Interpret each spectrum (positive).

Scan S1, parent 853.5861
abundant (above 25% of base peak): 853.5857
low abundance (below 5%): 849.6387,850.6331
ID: Tentative composition C42H86NaO15+. This ion alone may not settle the call. Eluted at 416 s.

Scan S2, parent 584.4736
abundant (above 25% of base peak): 567.4471 [C30H63O9+],584.4725 [precursor]
less abundant (5-25%): 89.0595 [C4H9O2+],133.0858 [C6H13O3+],177.1116 [C8H17O4+],285.2781 [C18H37O2+],523.4193 [C28H59O8+],568.4517
low abundance (below 5%): 85.1019 [C6H13+],90.0627,117.0929,197.2267,221.1390,327.1978,329.3078,371.2251 [C16H35O9+],524.4217,569.4505
ID: [M+NH4]+ of C30H62O9; a weak lead is CCCCCCCCCCCCCCOCCOCCOCCOCCOCCOCCOCCOCCO or something close to it. (p = 0.51). Eluted at 425 s.
Structure candidates for C30H62O9 [M+NH4]+, most likely first: CCCCCCCCCCCCCCOCCOCCOCCOCCOCCOCCOCCOCCO: 0.51; something else: 0.49

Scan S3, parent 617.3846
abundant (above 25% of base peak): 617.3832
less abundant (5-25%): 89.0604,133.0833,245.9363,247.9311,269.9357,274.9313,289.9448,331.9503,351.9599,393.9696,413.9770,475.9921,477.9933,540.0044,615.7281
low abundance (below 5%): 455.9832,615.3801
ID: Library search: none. No confident formula. Eluted at 432 s.

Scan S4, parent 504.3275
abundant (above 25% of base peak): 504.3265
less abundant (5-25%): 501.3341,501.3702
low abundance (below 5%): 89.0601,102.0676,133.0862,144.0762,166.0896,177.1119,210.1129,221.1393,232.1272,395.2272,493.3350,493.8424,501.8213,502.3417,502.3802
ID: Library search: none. No confident formula. Small ions: 144.0762 C5H10N3O2+, 133.0862 C6H13O3+, 89.0601 C4H9O2+. Possible markers: 133.0862 (polyethylene glycol unit), 89.0601 (polyethylene glycol unit). Eluted at 414 s.

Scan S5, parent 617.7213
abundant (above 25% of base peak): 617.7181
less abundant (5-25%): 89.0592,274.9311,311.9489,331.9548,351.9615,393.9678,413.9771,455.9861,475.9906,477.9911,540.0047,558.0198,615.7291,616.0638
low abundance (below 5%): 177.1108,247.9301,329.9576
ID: Reads as inorganic or metal-containing ion. (p = 0.80). Eluted at 432 s.

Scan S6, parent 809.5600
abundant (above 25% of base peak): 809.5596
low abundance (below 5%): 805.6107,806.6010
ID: Tentative composition C40H82NaO14+. This ion alone may not settle the call. Eluted at 417 s.

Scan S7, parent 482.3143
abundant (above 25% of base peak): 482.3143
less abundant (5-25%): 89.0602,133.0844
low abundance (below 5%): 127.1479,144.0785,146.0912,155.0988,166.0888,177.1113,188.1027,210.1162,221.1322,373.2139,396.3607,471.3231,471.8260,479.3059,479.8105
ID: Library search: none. No confident formula. Small ions: 127.1479 C9H19+, 89.0602 C4H9O2+. Possible markers: 89.0602 (polyethylene glycol unit). Eluted at 415 s.

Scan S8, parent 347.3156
abundant (above 25% of base peak): 89.0595,133.0868,151.0964 [C6H15O4+]
less abundant (5-25%): 85.1013 [C6H13+],99.1170 [C7H15+],113.1313 [C8H17+],347.3164 [precursor]
low abundance (below 5%): 90.0624,97.1017,107.0682,111.1112,127.1478,134.0919,141.1695,152.0967,153.1002,197.2282,285.2739
ID: Likely 2-[2-(2-tetradecoxyethoxy)ethoxy]ethanol, CCCCCCCCCCCCCCOCCOCCOCCO or a close isomer (C20H42O4, [M+H]+). Likely class: Organooxygen compounds. (p = 0.72). Eluted at 430 s.
Structure candidates for C20H42O4 [M+H]+, most likely first: 2-[2-(2-tetradecoxyethoxy)ethoxy]ethanol, CCCCCCCCCCCCCCOCCOCCOCCO: 0.72; something else: 0.28

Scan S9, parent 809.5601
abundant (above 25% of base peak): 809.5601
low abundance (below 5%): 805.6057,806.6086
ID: Tentative composition C40H82NaO14+. This ion alone may not settle the call. Eluted at 418 s.

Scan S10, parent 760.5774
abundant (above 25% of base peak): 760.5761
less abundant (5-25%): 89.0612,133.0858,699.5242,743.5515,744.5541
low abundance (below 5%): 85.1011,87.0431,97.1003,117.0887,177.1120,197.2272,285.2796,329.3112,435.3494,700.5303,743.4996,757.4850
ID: Tentative composition C38H82NO13+. This scan alone may not settle the call. Eluted at 420 s.

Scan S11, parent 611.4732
abundant (above 25% of base peak): 89.0592 [C4H9O2+],133.0851 [C6H13O3+],177.1120 [C8H17O4+],611.4727 [precursor]
less abundant (5-25%): 85.1022,117.0912 [C6H13O2+],127.1475 [C9H19+],134.0887,197.2258 [C14H29+],221.1390,241.2533,265.1635 [C12H25O6+],285.2799,286.2796,327.1971,329.3066,415.2547 [C18H39O10+],523.4163
ID: Likely CCCCCCCCCCCCCCOCCOCCOCCOCCOCCOCCOCCOCCOCCO or a close isomer (C32H66O10, [M+H]+). Likely class: Organooxygen compounds. (p = 0.72). Eluted at 424 s.
Structure candidates for C32H66O10 [M+H]+, most likely first: CCCCCCCCCCCCCCOCCOCCOCCOCCOCCOCCOCCOCCOCCO: 0.72; something else: 0.28

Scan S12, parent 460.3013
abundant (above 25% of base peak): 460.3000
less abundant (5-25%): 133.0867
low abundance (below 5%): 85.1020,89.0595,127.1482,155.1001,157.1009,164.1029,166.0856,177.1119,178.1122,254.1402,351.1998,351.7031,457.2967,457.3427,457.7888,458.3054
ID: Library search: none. No confident formula. Small ions: 157.1009 C12H13+, 127.1482 C9H19+, 89.0595 C4H9O2+. Possible markers: 89.0595 (polyethylene glycol unit). Eluted at 417 s.

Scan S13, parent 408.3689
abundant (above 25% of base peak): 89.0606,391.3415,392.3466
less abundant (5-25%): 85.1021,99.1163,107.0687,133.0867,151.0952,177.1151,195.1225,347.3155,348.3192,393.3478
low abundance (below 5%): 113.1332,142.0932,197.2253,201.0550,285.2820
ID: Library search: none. No confident formula. Neutral losses: NH3 to 391.3415. Small ions: 99.1163 C7H15+. Eluted at 430 s.

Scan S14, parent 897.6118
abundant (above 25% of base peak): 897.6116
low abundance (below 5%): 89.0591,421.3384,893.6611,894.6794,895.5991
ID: Tentative composition C44H90NaO16+. This ion alone may not settle the call. Eluted at 417 s.

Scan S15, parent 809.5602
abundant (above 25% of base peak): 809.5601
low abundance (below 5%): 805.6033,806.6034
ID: Tentative composition C40H82NaO14+. This ion alone may not settle the call. Eluted at 419 s.

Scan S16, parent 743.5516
abundant (above 25% of base peak): 89.0593 [C4H9O2+],133.0848 [C6H13O3+],177.1118 [C8H17O4+],743.5519 [precursor]
less abundant (5-25%): 117.0897,161.1177 [C8H17O3+],221.1364,241.2501,265.1640 [C12H25O6+],285.2772 [C18H37O2+],309.1893 [C14H29O7+],329.3051 [C20H41O3+],353.2171 [C16H33O8+],483.3665,547.3335 [C24H51O13+]
low abundance (below 5%): 131.0693 [C6H11O3+],397.2416 [C18H37O9+],548.3356
ID: Ion C38H79O13+, likely [M+H]+ of C38H78O13; structure open. (p = 0.80). Eluted at 419 s.
Structure candidates for C38H78O13 [M+H]+, most likely first: CCCCCCCCCCCCCCOCCOCCOCCOCCOCCOCCOCCOCCOCCOCCOCCOCCO: 0.46; something else: 0.54

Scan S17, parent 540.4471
abundant (above 25% of base peak): 89.0596,133.0851,523.4214 [C28H59O8+],524.4250,540.4472 [precursor]
less abundant (5-25%): 177.1105,221.1410,285.2786 [C18H37O2+],327.1994 [C14H31O8+],329.3036,479.3947 [C26H55O7+],525.4258,538.4559
low abundance (below 5%): 141.1629,197.2298,254.1869,283.1737,480.3983
ID: Tentative composition C28H62NO8+. This scan alone may not settle the call. (p = 0.73). Eluted at 426 s.
Structure candidates for C28H58O8 [M+NH4]+, most likely first: CCCCCCCCCCCCCCOCCOCCOCCOCCOCCOCCOCCO: 0.24; something else: 0.76

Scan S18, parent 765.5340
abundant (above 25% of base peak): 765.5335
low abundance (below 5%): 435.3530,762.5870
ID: Tentative composition C38H78NaO13+. This ion alone may not settle the call. Eluted at 418 s.

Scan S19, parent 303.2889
abundant (above 25% of base peak): 89.0603,107.0696 [C4H11O3+]
less abundant (5-25%): 85.0999,99.1163 [C7H15+],108.0733,114.0568,127.1426,155.1787 [C11H23+],183.0755,185.0088
low abundance (below 5%): 89.0883,90.0674,113.1298,133.1003,189.0431,197.2324,259.0464,291.1620
ID: Tentative composition C18H39O3+. This scan alone may not settle the call. (p = 0.77). Eluted at 432 s.
Structure candidates for C18H38O3 [M+H]+, most likely first: 2-(2-tetradecoxyethoxy)ethanol, CCCCCCCCCCCCCCOCCOCCO: 0.10; 2-methoxy-3-tetradecoxypropan-1-ol, CCCCCCCCCCCCCCOCC(CO)OC: 0.06; 2-(2-tetradecan-4-yloxyethoxy)ethanol, CCCCCCCCCCC(CCC)OCCOCCO: 0.05; 2-(2-tetradecan-7-yloxyethoxy)ethanol, CCCCCCCC(CCCCCC)OCCOCCO: 0.03; 2-[2-(8-ethyldodecan-6-yloxy)ethoxy]ethanol, CCCCCC(CC(CC)CCCC)OCCOCCO: 0.03; something else: 0.73

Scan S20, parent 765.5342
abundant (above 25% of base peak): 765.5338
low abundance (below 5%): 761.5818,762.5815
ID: Tentative composition C38H78NaO13+. This ion alone may not settle the call. Eluted at 419 s.

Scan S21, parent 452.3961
abundant (above 25% of base peak): 435.3686 [C24H51O6+]
less abundant (5-25%): 89.0591,133.0845,177.1124,184.1079,239.1537,329.2985,391.3406 [C22H47O5+],436.3721
low abundance (below 5%): 85.0996,141.1638,142.0977,186.1225,195.1207,197.2278,282.2767,285.2776,396.3560
ID: Tentative composition C24H54NO6+. This scan alone may not settle the call. (p = 0.72). Eluted at 431 s.
Structure candidates for C24H50O6 [M+NH4]+, most likely first: CCCCCCCCCCCCCCOCCOCCOCCOCCOCCO: 0.25; something else: 0.75

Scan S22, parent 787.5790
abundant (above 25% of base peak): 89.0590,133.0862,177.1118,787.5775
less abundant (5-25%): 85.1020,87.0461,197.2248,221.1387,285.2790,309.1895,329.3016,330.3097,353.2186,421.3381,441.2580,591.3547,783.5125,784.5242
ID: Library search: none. No confident formula. Small ions: 133.0862 C6H13O3+, 89.0590 C4H9O2+. Possible markers: 133.0862 (polyethylene glycol unit), 89.0590 (polyethylene glycol unit). Eluted at 419 s.

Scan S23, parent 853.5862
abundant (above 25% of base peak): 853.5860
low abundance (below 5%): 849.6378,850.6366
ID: Tentative composition C42H86NaO15+. This ion alone may not settle the call. Eluted at 418 s.

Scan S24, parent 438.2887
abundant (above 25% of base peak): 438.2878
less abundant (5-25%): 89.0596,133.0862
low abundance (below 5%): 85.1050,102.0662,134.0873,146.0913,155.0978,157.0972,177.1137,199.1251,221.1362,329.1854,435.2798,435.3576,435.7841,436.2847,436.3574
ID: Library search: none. No confident formula. Small ions: 157.0972 C7H13N2O2+, 133.0862 C6H13O3+, 89.0596 C4H9O2+. Possible markers: 133.0862 (polyethylene glycol unit), 89.0596 (polyethylene glycol unit). Eluted at 418 s.

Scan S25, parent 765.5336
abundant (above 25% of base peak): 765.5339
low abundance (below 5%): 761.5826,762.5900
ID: Tentative composition C38H78NaO13+. This ion alone may not settle the call. Eluted at 420 s.
